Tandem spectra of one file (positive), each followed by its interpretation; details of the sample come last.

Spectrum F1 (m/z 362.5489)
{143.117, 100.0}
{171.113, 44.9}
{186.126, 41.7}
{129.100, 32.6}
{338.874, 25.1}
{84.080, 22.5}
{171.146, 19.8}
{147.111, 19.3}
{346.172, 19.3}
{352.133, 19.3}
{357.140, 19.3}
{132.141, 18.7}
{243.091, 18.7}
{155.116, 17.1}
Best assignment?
Low-mass fragments fit 147.111 C6H15N2O2+, 84.080 C5H10N+. RT = 2.4 min

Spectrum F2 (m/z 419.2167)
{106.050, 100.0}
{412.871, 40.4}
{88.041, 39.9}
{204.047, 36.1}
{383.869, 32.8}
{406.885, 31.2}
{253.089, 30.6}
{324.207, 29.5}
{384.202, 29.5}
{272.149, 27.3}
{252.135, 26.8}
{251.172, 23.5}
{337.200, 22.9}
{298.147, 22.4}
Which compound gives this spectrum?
Low-mass fragments fit 88.041 C3H6NO2+. RT = 2.5 min

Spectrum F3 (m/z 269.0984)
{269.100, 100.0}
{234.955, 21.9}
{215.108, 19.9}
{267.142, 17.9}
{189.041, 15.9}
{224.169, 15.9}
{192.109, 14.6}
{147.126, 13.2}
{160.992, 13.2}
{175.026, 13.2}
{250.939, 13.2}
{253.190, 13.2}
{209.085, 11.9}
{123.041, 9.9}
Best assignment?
Mass differences fit C6H10O4 to 123.041. RT = 3.5 min

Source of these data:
Organism or sample type: Homo sapiens
Acquired on: maXis
Sample: material: skin swab, chest; method: reverse phase C18, positive ESI, Maxis Impact II; time: Week 6; clinical group: healthy
Title: Lululemon clothes study
MassIVE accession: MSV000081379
